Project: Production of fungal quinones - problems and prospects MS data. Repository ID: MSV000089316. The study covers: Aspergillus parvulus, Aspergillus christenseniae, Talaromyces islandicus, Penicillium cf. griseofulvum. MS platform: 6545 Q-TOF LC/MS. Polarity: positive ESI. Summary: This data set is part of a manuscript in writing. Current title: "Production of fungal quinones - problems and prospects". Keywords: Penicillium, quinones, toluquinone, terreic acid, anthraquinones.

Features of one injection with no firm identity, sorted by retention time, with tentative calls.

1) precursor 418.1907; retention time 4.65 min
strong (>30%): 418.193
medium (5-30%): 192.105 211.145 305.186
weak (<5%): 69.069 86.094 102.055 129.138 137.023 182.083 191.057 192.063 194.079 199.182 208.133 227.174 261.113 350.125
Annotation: Losses from the precursor: C5H8 to 350.125. Small ions: 129.138 C7H17N2+, 102.055 C4H8NO2+.

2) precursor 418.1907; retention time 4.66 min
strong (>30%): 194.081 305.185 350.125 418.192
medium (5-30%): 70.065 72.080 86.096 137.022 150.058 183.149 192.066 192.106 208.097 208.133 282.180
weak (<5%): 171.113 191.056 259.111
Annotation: Losses from the precursor: C5H8 to 350.125. Small ions: 86.096 C5H12N+, 72.080 C4H10N+, 70.065 C4H8N+. Commonly read as 86.096 (leucine or isoleucine immonium), 70.065 (proline immonium), though other structures fit.

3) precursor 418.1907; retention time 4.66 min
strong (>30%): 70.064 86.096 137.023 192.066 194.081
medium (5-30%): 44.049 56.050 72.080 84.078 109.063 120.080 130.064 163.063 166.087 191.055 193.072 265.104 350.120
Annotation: [M+H]+ of C23H23N5O3; best candidate, uncertain: C=CC(C)(C)C12CC3C(=O)NC(=Cc4c[nH]cn4)C(=O)N3C1N(C=O)c1ccccc12. A better scan would help confirm this.
Possible structures for C23H23N5O3 [M+H]+ (probability): C=CC(C)(C)C12CC3C(=O)NC(=Cc4c[nH]cn4)C(=O)N3C1N(C=O)c1ccccc12: 0.64; other: 0.36

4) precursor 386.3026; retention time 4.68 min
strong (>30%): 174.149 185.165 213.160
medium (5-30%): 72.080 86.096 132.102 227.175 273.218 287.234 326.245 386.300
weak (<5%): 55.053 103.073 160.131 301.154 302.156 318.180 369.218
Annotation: Assigned ions: 287.234 C15H31N2O3+, 213.160 C11H21N2O2+, 185.165 C10H21N2O+, 174.149 C9H20NO2+, 132.102 C6H14NO2+, 86.096 C5H12N+. Likely formula C20H39N3O4 ([M+H]+, ion C20H40N3O4+). Class: Polypeptides.

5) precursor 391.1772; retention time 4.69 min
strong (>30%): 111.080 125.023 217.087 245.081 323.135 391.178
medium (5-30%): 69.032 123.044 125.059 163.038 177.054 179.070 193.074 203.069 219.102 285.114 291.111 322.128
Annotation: Small ions: 125.023 C6H5O3+, 123.044 C7H7O2+.

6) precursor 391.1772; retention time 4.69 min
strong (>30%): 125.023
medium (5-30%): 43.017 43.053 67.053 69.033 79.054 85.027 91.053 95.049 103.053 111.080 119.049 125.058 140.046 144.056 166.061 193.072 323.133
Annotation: Main product ions: 125.023 C6H5O3+, 95.049 C6H7O+, 43.017 C2H3O+. Likely formula C21H26O7 ([M+H]+, ion C21H27O7+).

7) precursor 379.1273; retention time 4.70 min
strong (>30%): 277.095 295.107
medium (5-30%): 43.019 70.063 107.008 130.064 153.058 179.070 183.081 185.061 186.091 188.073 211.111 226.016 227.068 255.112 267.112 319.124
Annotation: Best ion formula, uncertain: C19H20N2NaO5+. Another ion of the same compound would help confirm this.

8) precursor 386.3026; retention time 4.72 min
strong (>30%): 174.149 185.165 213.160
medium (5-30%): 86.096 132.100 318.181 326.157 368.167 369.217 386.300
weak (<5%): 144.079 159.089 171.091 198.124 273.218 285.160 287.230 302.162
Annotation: Assigned ions: 213.160 C11H21N2O2+, 185.165 C10H21N2O+, 174.149 C9H20NO2+. Likely formula C20H39N3O4 ([M+H]+, ion C20H40N3O4+). Class: Polypeptides.

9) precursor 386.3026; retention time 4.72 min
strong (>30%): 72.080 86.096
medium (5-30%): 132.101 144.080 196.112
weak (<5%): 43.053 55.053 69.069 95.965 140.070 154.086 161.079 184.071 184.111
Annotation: Likely formula C20H39N3O4 ([M+H]+, ion C20H40N3O4+). A better scan would help confirm this.

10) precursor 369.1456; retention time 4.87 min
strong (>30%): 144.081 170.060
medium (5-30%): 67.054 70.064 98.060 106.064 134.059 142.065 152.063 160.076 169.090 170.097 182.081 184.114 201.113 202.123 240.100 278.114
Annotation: Losses from the precursor: C5H7NO3 to 240.100. Likely formula C20H20N2O5 ([M+H]+, ion C20H21N2O5+). A better scan would help confirm this.

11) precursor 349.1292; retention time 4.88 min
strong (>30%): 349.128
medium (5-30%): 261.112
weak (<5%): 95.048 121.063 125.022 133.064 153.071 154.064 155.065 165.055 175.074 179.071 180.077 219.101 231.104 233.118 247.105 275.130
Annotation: Best ion formula, uncertain: C18H21O7+. A better scan would help confirm this.

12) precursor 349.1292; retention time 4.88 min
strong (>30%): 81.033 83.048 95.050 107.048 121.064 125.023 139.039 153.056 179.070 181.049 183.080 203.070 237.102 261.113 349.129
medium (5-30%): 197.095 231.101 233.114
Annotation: Losses from the precursor: C6H10O4 to 203.070. Best ion formula, uncertain: C18H21O7+. A better scan would help confirm this.

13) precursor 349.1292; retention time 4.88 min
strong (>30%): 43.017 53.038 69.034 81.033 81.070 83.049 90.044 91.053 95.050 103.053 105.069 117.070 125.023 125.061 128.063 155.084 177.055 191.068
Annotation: Fragment formulas: 83.049 C5H7O+, 43.017 C2H3O+. Best ion formula, uncertain: C18H21O7+.

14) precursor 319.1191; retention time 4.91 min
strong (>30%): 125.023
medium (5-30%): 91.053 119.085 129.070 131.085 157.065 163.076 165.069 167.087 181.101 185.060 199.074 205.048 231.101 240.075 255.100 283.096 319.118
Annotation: Losses from the precursor: 2 H2O to 283.096, CH2O2 + H2O to 255.100, C6H10O5 to 157.065. Assigned ions: 185.060 C12H9O2+, 157.065 C11H9O+, 129.070 C10H9+, 125.023 C6H5O3+. Best ion formula, uncertain: C17H19O6+.
Possible structures for C17H18O6 [M+H]+ (probability): Agarotetrol, O=c1cc(CCc2ccccc2)oc2c1C(O)C(O)C(O)C2O: 0.23; other: 0.77

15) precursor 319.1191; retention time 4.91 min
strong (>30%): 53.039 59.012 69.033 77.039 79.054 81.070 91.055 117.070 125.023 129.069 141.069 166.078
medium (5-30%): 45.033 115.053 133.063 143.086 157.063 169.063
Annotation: Losses from the precursor: C6H8O6 to 143.086. Likely formula C17H18O6 ([M+H]+, ion C17H19O6+).

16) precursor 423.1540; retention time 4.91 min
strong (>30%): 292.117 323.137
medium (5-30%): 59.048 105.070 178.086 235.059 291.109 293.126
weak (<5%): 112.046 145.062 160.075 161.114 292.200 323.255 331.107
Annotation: Losses from the precursor: C5H8O4 to 291.109. Small ions: 105.070 C8H9+, 59.048 C3H7O+.

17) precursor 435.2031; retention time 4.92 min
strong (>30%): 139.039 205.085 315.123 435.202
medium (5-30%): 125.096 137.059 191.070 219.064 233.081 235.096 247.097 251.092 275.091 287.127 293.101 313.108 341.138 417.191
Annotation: Peaks explained: 315.123 C18H19O5+, 139.039 C7H7O3+. [M+H]+ of C23H30O8; a weak lead is Asteltoxin B, CCC1OC2OC(C3OC3C=CC=Cc3oc(=O)cc(OC)c3C)C(O)C2(C)C1(C)O or something close to it.
Possible structures for C23H30O8 [M+H]+ (probability): Asteltoxin B, CCC1OC2OC(C3OC3C=CC=Cc3oc(=O)cc(OC)c3C)C(O)C2(C)C1(C)O: 0.19; CCC1OC2OC3C(O)C(C=CC=Cc4oc(=O)cc(OC)c4C)OC3C2(C)C1(C)O: 0.14; CCC1OC2(C)C(O)C(C3OC3C=CC=Cc3oc(=O)cc(OC)c3C)OC1(C)C2O (in silico): 0.03; other: 0.64

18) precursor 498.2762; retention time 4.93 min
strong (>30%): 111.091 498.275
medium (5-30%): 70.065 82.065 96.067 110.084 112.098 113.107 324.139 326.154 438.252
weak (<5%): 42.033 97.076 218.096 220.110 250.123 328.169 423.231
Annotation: Small ions: 113.107 C6H13N2+, 111.091 C6H11N2+, 82.065 C5H8N+, 70.065 C4H8N+. Commonly read as 70.065 (proline immonium), though other structures fit.

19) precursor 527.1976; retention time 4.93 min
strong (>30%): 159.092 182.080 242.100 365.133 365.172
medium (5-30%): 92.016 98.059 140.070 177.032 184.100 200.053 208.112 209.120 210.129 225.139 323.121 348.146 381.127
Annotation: Small ions: 140.070 C7H10NO2+.

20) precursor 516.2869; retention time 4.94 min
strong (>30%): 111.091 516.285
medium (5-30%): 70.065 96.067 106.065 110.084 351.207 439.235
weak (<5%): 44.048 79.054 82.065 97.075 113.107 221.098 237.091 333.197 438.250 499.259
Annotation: Small ions: 111.091 C6H11N2+, 106.065 C7H8N+, 70.065 C4H8N+. Commonly read as 70.065 (proline immonium), though other structures fit. Formula candidates: C31H38N3O4+ 0.22.

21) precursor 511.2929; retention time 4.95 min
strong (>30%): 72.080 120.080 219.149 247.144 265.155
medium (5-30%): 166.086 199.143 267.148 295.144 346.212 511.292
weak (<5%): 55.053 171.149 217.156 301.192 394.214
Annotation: Fragments: 265.155 C14H21N2O3+, 247.144 C14H19N2O2+, 219.149 C13H19N2O+, 72.080 C4H10N+. [M+H]+ of C28H38N4O5; probably Bilaid A, CC(C)C(NC(=O)C(N)Cc1ccccc1)C(=O)NC(C(=O)NC(Cc1ccccc1)C(=O)O)C(C)C or a near isomer.
Possible structures for C28H38N4O5 [M+H]+ (probability): Bilaid A, CC(C)C(NC(=O)C(N)Cc1ccccc1)C(=O)NC(C(=O)NC(Cc1ccccc1)C(=O)O)C(C)C: 0.71; other: 0.29

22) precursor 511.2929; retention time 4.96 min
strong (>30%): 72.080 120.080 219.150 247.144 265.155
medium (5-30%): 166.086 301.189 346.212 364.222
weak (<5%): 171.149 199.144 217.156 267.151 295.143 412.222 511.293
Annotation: Fragment formulas: 265.155 C14H21N2O3+, 247.144 C14H19N2O2+. [M+H]+ of C28H38N4O5; probably Bilaid A, CC(C)C(NC(=O)C(N)Cc1ccccc1)C(=O)NC(C(=O)NC(Cc1ccccc1)C(=O)O)C(C)C or a near isomer.
Possible structures for C28H38N4O5 [M+H]+ (probability): Bilaid A, CC(C)C(NC(=O)C(N)Cc1ccccc1)C(=O)NC(C(=O)NC(Cc1ccccc1)C(=O)O)C(C)C: 0.71; other: 0.29

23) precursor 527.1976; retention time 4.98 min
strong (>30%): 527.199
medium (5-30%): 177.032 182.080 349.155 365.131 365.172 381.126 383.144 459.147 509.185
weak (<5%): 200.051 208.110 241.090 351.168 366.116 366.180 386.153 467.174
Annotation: Losses from the precursor: C2H4O2 to 467.174.

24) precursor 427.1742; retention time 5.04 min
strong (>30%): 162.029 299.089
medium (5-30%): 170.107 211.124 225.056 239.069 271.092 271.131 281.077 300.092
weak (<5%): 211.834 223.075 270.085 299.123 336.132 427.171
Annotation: Main product ions: 299.089 C15H16NaO5+, 281.077 C15H14NaO4+, 271.131 C17H19O3+, 271.092 C14H16NaO4+, 239.069 C15H11O3+. [M+Na]+ of C22H28O7; probably Asteltoxin C, COc1cc(=O)oc(C=CC=CC=CC2OC3OC(C)C(C)(O)C3(C)C2O)c1C or a near isomer. Class: Furofurans.
Possible structures for C22H28O7 [M+Na]+ (probability): Asteltoxin C, COc1cc(=O)oc(C=CC=CC=CC2OC3OC(C)C(C)(O)C3(C)C2O)c1C: 0.37; other: 0.63

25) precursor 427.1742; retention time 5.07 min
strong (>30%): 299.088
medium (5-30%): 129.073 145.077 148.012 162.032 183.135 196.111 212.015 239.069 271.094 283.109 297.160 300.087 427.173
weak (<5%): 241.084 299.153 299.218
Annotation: Fragments: 299.088 C15H16NaO5+, 239.069 C15H11O3+, 183.135 C9H20NaO2+. [M+Na]+ of C22H28O7; a weak lead is Asteltoxin C, COc1cc(=O)oc(C=CC=CC=CC2OC3OC(C)C(C)(O)C3(C)C2O)c1C or something close to it.
Possible structures for C22H28O7 [M+Na]+ (probability): Asteltoxin C, COc1cc(=O)oc(C=CC=CC=CC2OC3OC(C)C(C)(O)C3(C)C2O)c1C: 0.44; other: 0.56
